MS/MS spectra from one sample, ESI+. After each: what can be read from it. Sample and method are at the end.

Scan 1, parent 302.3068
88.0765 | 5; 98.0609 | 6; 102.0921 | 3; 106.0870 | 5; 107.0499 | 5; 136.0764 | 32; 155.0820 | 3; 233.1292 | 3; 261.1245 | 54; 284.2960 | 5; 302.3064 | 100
Ion formula probably C18H40NO2+. RT = 6.7 min

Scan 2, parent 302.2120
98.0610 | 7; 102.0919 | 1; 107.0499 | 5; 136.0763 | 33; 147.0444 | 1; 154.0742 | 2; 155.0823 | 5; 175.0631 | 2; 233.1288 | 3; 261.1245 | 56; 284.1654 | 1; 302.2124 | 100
By mass alone: 136.0763 C8H10NO+, 107.0499 C7H7O+, 98.0610 C5H8NO+. Possible markers: 136.0763 (tyrosine immonium). RT = 7.1 min

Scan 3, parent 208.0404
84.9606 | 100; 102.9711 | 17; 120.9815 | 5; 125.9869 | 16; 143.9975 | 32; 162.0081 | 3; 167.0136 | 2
Reads as calcium adduct ion (CaC7H10N3O2+). RT = 6.3 min

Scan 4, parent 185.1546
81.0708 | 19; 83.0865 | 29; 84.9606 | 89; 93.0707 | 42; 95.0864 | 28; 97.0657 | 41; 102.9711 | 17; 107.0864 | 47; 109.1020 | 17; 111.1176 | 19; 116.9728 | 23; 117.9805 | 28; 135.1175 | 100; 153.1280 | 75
Likely formula C11H20O2 ([M+H]+, ion C11H21O2+). RT = 6.7 min.
Peak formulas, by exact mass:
  81.0708 C6H9+ (C5H12O2 lost)
  83.0865 C6H11+ (C5H10O2 lost)
  93.0707 C7H9+ (C4H12O2 lost)
  95.0864 C7H11+ (C4H10O2 lost)
  97.0657 C6H9O+ (C5H12O lost)
  107.0864 C8H11+ (C3H10O2 lost)
  109.1020 C8H13+ (C3H8O2 lost)
  111.1176 C8H15+ (C3H6O2 lost)
  135.1175 C10H15+ (CH6O2 lost)
  153.1280 C10H17O+ (CH4O lost)

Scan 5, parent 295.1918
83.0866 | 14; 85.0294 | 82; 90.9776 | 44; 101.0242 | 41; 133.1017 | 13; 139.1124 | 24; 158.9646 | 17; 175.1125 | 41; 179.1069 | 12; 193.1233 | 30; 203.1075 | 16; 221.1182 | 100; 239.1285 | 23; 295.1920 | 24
Likely formula C17H26O4 ([M+H]+, ion C17H27O4+). RT = 6.7 min.
Peak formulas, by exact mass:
  83.0866 C6H11+
  85.0294 C4H5O2+
  101.0242 C4H5O3+ (C13H22O lost)
  133.1017 C10H13+ (C7H14O4 lost)
  139.1124 C9H15O+ (C8H12O3 lost)
  175.1125 C12H15O+ (C5H12O3 lost)
  179.1069 C11H15O2+ (C6H12O2 lost)
  193.1233 C12H17O2+ (C5H10O2 lost)
  221.1182 C13H17O3+ (C4H10O lost)
  239.1285 C13H19O4+ (C4H8 lost)
  295.1920 C17H27O4+ precursor

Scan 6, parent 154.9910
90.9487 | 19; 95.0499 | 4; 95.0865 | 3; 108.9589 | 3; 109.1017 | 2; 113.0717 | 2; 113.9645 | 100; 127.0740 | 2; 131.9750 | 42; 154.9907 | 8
Likely inorganic or metal-containing ion. RT = 6.4 min

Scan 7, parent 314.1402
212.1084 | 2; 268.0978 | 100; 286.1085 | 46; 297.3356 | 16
Likely Coumarin 314, CCOC(=O)c1cc2cc3c4c(c2oc1=O)CCCN4CCC3 (C18H19NO4, [M+H]+). RT = 6.6 min.
Chance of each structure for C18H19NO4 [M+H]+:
  Coumarin 314, CCOC(=O)c1cc2cc3c4c(c2oc1=O)CCCN4CCC3 89%
  none of these 11%
Peak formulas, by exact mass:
  268.0978 C16H14NO3+ (C2H6O lost)
  286.1085 C16H16NO4+ (C2H4 lost)

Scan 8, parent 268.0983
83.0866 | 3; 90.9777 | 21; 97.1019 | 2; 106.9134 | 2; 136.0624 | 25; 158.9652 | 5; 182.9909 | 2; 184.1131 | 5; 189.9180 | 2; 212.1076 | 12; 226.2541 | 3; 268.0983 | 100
The ion is C16H14NO3+. Possibly formed in the source. RT = 6.6 min

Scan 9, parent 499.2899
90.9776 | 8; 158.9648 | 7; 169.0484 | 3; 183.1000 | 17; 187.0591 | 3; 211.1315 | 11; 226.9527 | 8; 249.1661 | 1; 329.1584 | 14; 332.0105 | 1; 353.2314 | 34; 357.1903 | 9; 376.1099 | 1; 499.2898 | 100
[M+Na]+ of C24H44O9; a weak lead is CCCCCCCC(CC(=O)O)OC(=O)CC(CCCCC)OC1OC(C)C(O)C(O)C1O or something close to it. RT = 7.1 min.
Chance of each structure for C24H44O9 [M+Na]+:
  CCCCCCCC(CC(=O)O)OC(=O)CC(CCCCC)OC1OC(C)C(O)C(O)C1O 14%
  CCCCCCCC(CC(=O)OC(CCCCC)CC(=O)O)OC1OC(C)C(O)C(O)C1O (in silico) 5%
  none of these 81%
Peak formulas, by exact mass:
  169.0484 C6H10NaO4+
  183.1000 C8H16NaO3+
  187.0591 C6H12NaO5+
  211.1315 C10H20NaO3+
  329.1584 C14H26NaO7+ (C10H18O2 lost)
  353.2314 C18H34NaO5+ (C6H10O4 lost)
  357.1903 C16H30NaO7+ (C8H14O2 lost)
  499.2898 C24H44NaO9+ precursor

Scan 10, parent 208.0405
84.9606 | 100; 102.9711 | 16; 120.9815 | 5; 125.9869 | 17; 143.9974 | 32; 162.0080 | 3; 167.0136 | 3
Reads as calcium adduct ion (CaC7H10N3O2+). RT = 6.8 min

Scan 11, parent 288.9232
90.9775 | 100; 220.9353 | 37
Likely inorganic or metal-containing ion. RT = 6.4 min

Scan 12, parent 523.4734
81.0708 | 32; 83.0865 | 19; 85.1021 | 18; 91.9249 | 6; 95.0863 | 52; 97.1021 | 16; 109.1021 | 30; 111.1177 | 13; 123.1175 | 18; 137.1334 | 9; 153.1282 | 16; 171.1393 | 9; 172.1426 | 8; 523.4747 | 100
Ion formula probably C33H63O4+. RT = 7.2 min.
Peak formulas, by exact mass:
  81.0708 C6H9+
  83.0865 C6H11+
  85.1021 C6H13+
  95.0863 C7H11+
  97.1021 C7H13+
  109.1021 C8H13+
  111.1177 C8H15+
  123.1175 C9H15+
  137.1334 C10H17+
  153.1282 C10H17O+
  171.1393 C10H19O2+
  523.4747 C33H63O4+ precursor

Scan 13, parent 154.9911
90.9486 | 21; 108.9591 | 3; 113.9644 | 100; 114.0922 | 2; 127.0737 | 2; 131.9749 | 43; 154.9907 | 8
Reads as iron adduct ion (FeC4H7N2O+). RT = 6.8 min

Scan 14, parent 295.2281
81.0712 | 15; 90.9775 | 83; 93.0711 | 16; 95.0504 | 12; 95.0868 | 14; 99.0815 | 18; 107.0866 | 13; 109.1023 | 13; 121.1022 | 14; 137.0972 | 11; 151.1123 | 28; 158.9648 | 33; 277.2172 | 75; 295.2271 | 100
The ion is C18H31O3+. RT = 6.3 min.
Peak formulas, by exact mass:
  81.0712 C6H9+
  93.0711 C7H9+
  95.0504 C6H7O+
  95.0868 C7H11+
  99.0815 C6H11O+ (C12H20O2 lost)
  107.0866 C8H11+ (C10H20O3 lost)
  109.1023 C8H13+ (C10H18O3 lost)
  121.1022 C9H13+ (C9H18O3 lost)
  137.0972 C9H13O+ (C9H18O2 lost)
  151.1123 C10H15O+ (C8H16O2 lost)
  277.2172 C18H29O2+ (H2O lost)
  295.2271 C18H31O3+ precursor

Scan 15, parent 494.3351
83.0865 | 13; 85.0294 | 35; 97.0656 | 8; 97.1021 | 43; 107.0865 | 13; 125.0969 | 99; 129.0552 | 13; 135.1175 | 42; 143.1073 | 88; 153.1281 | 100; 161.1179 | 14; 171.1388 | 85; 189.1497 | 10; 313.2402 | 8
Likely formula C24H44O9 ([M+NH4]+, ion C24H48NO9+). RT = 7.1 min.
Chance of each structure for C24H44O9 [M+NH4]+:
  CCCCCCCC(CC(=O)O)OC(=O)CC(CCCCC)OC1OC(C)C(O)C(O)C1O 20%
  CCCCCCCC(CC(=O)OC(CCCCC)CC(=O)O)OC1OC(C)C(O)C(O)C1O (in silico) 4%
  none of these 76%
Peak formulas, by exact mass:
  83.0865 C6H11+
  85.0294 C4H5O2+
  97.0656 C6H9O+
  97.1021 C7H13+
  107.0865 C8H11+
  125.0969 C8H13O+
  129.0552 C6H9O3+
  135.1175 C10H15+
  143.1073 C8H15O2+
  153.1281 C10H17O+
  161.1179 C8H17O3+
  171.1388 C10H19O2+
  189.1497 C10H21O3+
  313.2402 C18H33O4+ (C6H15NO5 lost)

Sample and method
Instrument: Q Exactive
Study design: Crude extracts of fungal and bacterial strains isolated from citrus trees under high citrus greening (HLB) pressure were profiled by LC-MS. All strains inhibited Liberibacter crescens in vitro. The design has no replicated comparison groups.
Run type: blank
Dataset: Florida Citrus Strains crude extracts - 02212020
Tags: citrus
